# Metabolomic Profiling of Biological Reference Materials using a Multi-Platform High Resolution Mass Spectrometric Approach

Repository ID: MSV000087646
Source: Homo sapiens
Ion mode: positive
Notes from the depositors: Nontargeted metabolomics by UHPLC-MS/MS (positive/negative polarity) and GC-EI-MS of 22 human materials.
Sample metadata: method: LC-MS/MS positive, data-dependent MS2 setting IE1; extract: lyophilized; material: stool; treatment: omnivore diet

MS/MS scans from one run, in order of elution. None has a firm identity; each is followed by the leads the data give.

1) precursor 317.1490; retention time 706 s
81.070		7 = C6H9+
92.080		13
95.085		7 = C7H11+
107.049		6 = C7H7O+
109.101		6 = C8H13+
131.085		6 = C10H11+
133.065		19 = C9H9O+
134.068		13
135.071		9
152.070		6 = C8H10NO2+
155.070		17 = C8H11O3+
175.148		7 = C13H19+
187.084		6
205.094		13
229.134		89 = C14H17N2O+
255.149		15 = C16H19N2O+
255.969		6
257.128		41 = C15H17N2O2+
271.144		60 = C16H19N2O2+
271.171		7
275.178		9
281.109		13
281.226		15
289.155		100 = C16H21N2O3+
299.141		45
299.202		8
299.235		33
317.148		71 = C17H21N2O4+ (precursor)
Best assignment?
C17H21N2O4+; most likely C17H20N2O4 as [M+H]+. No structure assigned.

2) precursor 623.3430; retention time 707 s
299.139		6 = C17H19N2O3+
343.164		6 = C19H23N2O4+
373.173		8 = C15H25N4O7+
394.212		3
466.234		100 = C26H32N3O5+
467.240		22 = C26H33N3O5+•
468.248		12 = C26H34N3O5+
499.269		7 = C29H39O7+
591.317		47 = C33H43N4O6+
What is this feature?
Ion formula probably C34H47N4O7+.

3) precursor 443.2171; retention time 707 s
92.080		4
121.028		100 = C7H5O2+
126.091		4
137.060		35 = C8H9O2+
166.086		29 = C9H12NO2+
231.149		17 = C14H19N2O+
273.160		28 = C16H21N2O2+
291.170		49 = C16H23N2O3+
318.133		3
384.152		22
411.192		8 = C23H27N2O5+
414.692		3
Annotation?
Ion formula probably C24H31N2O6+.

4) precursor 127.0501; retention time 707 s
53.039		6 = C4H5+
55.018		4 = C3H3O+
55.055		2 = C4H7+
56.050		3 = C3H6N+
57.935		2
69.033		2 = C4H5O+
71.049		8 = C4H7O+
81.034		7
81.070		5
84.044		8 = C4H6NO+
84.960		3
85.065		2
85.076		2
95.049		2
99.044		9
106.081		2
109.029		7
109.040		7 = C5H5N2O+
109.101		3
110.024		20 = C5H4NO2+
116.972		3
127.050		100 = C5H7N2O2+ (precursor)
What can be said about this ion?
[M+H]+ of C5H6N2O2, probably Thymine, Cc1cnc(O)nc1O. Likely class: Diazines.
Chance of each structure for C5H6N2O2 [M+H]+: Thymine, Cc1cnc(O)nc1O, p=86%; not listed, p=14%

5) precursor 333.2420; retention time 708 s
85.065		16 = C5H9O+
95.049		6 = C6H7O+
95.086		10 = C7H11+
131.085		7 = C10H11+
151.113		6 = C10H15O+
155.871		6
189.129		9
199.149		7 = C15H19+
208.097		22
239.179		9 = C18H23+
241.158		13
279.210		25 = C21H27+
287.201		9 = C19H27O2+
297.187		13
297.220		100 = C21H29O+
315.133		18
315.197		13
315.232		46 = C21H31O2+
333.244		27 = C21H33O3+ (precursor)
What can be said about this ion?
C21H33O3+; most likely C21H32O3 as [M+H]+. No structure assigned. Likely class: Steroids and steroid derivatives.
Chance of each structure for C21H32O3 [M+H]+: 17alpha-hydroxypregnenolone, CC(=O)C1(O)CCC2C3CC=C4CC(O)CCC4(C)C3CCC21C, p=30%; Alfaxalone, CC(=O)C1CCC2C3CCC4CC(O)CCC4(C)C3C(=O)CC12C, p=17%; CC(=O)C1CCC2C3CC4OC45CC(O)CCC5(C)C3CCC12C, p=10%; 7alpha-hydroxypregnenolone, CC(=O)C1CCC2C3C(O)C=C4CC(O)CCC4(C)C3CCC12C, p=5%; not listed, p=38%

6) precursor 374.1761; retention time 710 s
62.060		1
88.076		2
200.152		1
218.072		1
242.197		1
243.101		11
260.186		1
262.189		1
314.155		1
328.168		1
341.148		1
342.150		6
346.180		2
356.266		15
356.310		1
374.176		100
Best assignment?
Losses from the precursor: CO to 346.180, CH4O to 342.150. Low-mass fragments fit 88.076 C4H10NO+.

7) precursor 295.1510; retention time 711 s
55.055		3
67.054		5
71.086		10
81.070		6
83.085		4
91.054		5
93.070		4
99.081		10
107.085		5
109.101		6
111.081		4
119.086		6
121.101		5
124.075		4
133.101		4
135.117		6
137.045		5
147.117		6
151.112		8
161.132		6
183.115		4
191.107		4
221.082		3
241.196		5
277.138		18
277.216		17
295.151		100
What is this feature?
Low-mass fragments fit 151.112 C10H15O+, 135.117 C10H15+, 133.101 C10H13+, 124.075 C7H10NO+, 121.101 C9H13+, 119.086 C9H11+, 111.081 C7H11O+, 109.101 C8H13+, 107.085 C8H11+, 99.081 C6H11O+, 93.070 C7H9+, 91.054 C7H7+, 83.085 C6H11+, 81.070 C6H9+, 71.086 C5H11+, 67.054 C5H7+, 55.055 C4H7+. Often a marker: 91.054 (benzyl or tropylium); isomers are possible.

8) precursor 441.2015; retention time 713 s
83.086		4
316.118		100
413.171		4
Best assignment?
Tentative formulas, best first: C24H29N2O6+ (82% of fragment height). If right, neutral C24H28N2O6, [M+H]+. Assuming C24H29N2O6+: peaks explained: 413.171 C22H25N2O6+, 316.118 C17H18NO5+.

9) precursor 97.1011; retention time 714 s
53.039		5 = C4H5+
55.018		4
55.055		100 = C4H7+
56.050		4
56.965		6
69.034		6
69.070		22 = C5H9+
79.054		9
What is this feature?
Composition C7H13+; not identified further. This scan alone may not settle the call.

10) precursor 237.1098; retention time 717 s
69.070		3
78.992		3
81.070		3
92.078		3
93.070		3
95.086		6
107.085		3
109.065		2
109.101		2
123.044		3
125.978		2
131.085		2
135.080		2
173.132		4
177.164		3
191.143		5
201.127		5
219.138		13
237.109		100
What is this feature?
Ion formula probably C11H18NaO4+. The call may need more than this one scan.

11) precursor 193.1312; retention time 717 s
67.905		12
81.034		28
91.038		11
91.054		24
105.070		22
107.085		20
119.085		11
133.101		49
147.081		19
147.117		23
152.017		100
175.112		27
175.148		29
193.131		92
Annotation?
Composition C9H18N2NaO+; not identified further. Another ion of the same compound would help confirm this.

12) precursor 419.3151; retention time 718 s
57.070		40 = C4H9+
71.086		100 = C5H11+
85.101		73 = C6H13+
92.080		8
92.943		6
105.070		5 = C8H9+
149.023		75 = C8H5O3+
264.870		6
396.790		7
What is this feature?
C26H43O4+; most likely C26H42O4 as [M+H]+. No structure assigned. Likely class: Benzene and substituted derivatives.
Chance of each structure for C26H42O4 [M+H]+: Diisononyl phthalate, CC(C)CCCCCCOC(=O)c1ccccc1C(=O)OCCCCCCC(C)C, p=30%; Bis(3,5,5-trimethylhexyl) phthalate, CC(CCOC(=O)c1ccccc1C(=O)OCCC(C)CC(C)(C)C)CC(C)(C)C, p=5%; bis(2,4-dimethylheptyl) benzene-1,2-dicarboxylate, CCCC(C)CC(C)COC(=O)c1ccccc1C(=O)OCC(C)CC(C)CCC, p=3%; not listed, p=62%

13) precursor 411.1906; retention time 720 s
121.028		99 = C7H5O2+
126.091		3
148.076		26 = C9H10NO+
166.086		100 = C9H12NO2+
231.149		8 = C14H19N2O+
248.020		3
268.096		5
273.160		47 = C16H21N2O2+
286.107		45 = C16H16NO4+
291.170		25 = C16H23N2O3+
353.666		3
387.737		3
393.182		5 = C23H25N2O4+
393.226		4
What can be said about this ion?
C23H27N2O5+; most likely C23H26N2O5 as [M+H]+. No structure assigned. Likely class: Benzene and substituted derivatives.

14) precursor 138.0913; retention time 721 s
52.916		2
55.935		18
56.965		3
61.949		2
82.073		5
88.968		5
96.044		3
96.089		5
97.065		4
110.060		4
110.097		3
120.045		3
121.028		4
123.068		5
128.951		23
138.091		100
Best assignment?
C8H12NO+; most likely C8H11NO as [M+H]+. No structure assigned.

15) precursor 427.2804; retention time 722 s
107.086		4 = C8H11+
121.101		4 = C9H13+
130.086		6 = C6H12NO2+
147.117		34 = C11H15+
165.127		35 = C11H17O+
175.112		6 = C12H15O+
193.122		100 = C12H17O2+
304.191		8
322.201		96 = C18H28NO4+
322.239		4
382.221		4
Best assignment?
C22H39N2O6+; most likely C22H35NO6 as [M+NH4]+. No structure assigned.

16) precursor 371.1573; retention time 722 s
77.958		2
83.085		4 = C6H11+
89.059		8
107.085		2 = C8H11+
109.031		2
109.101		3 = C8H13+
126.091		9 = C7H12NO+
127.094		3
147.065		3 = C6H11O4+
159.116		4 = C12H15+
163.111		2
195.066		4 = C10H11O4+
196.068		6
202.083		4 = C10H13NNaO2+
211.149		4 = C16H19+
228.094		3
298.128		5 = C15H19N2NaO3+•
326.123		54 = C16H19N2NaO4+•
335.235		7
353.246		21
371.157		100 = C18H24N2NaO5+ (precursor)
Best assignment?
C18H24N2NaO5+; most likely C18H24N2O5 as [M+Na]+. No structure assigned. Another ion of the same compound would help confirm this.

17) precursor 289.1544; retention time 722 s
96.129		2
109.101		3 = C8H13+
133.101		3 = C10H13+
146.060		8 = C9H8NO+
154.086		6 = C8H12NO2+
164.071		3 = C9H10NO2+
165.079		4
172.039		2 = C10H6NO2+
216.066		5 = C12H10NO3+
228.138		22 = C15H18NO+
229.099		12
229.133		45 = C14H17N2O+
241.838		3
243.114		3
257.128		13 = C15H17N2O2+
271.107		25
271.137		5
271.170		6
271.206		4
289.154		100 = C16H21N2O3+ (precursor)
What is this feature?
C16H21N2O3+; most likely C16H20N2O3 as [M+H]+. No structure assigned.

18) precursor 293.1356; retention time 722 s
69.070		2 = C5H9+
71.927		2
77.112		2
81.070		3 = C6H9+
95.086		4 = C7H11+
98.060		5
99.080		3 = C6H11O+
107.086		2 = C8H11+
109.065		2 = C7H9O+
109.101		3 = C8H13+
121.102		2 = C9H13+
125.021		4 = C4H6NaO3+
126.055		3
137.096		3 = C9H13O+
145.100		2 = C11H13+
149.096		4 = C10H13O+
151.112		4 = C10H15O+
159.117		2 = C12H15+
163.112		2 = C11H15O+
191.104		15 = C10H16NaO2+
215.106		2 = C14H15O2+
257.189		3
275.163		5
275.200		13
293.136		100 = C14H22NaO5+ (precursor)
Annotation?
Ion formula probably C14H22NaO5+. The call may need more than this one scan.

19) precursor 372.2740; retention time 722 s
71.086		13 = C5H11+
72.081		7 = C4H10N+
81.070		8 = C6H9+
83.086		10 = C6H11+
86.096		14 = C5H12N+
97.101		18 = C7H13+
99.080		15 = C6H11O+
105.070		6 = C8H9+
107.085		7 = C8H11+
125.096		41 = C8H13O+
126.092		18 = C7H12NO+
133.896		5
143.107		6 = C8H15O2+
153.092		6 = C9H13O2+
155.106		6 = C9H15O2+
161.133		7 = C12H17+
171.101		12 = C9H15O3+
179.144		8
189.112		77 = C9H17O4+
216.900		6
251.837		5
277.216		25 = C18H29O2+
294.242		100 = C18H32NO2+
327.127		21
336.241		9
337.250		10
354.251		8
Annotation?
Ion formula probably C20H38NO5+.
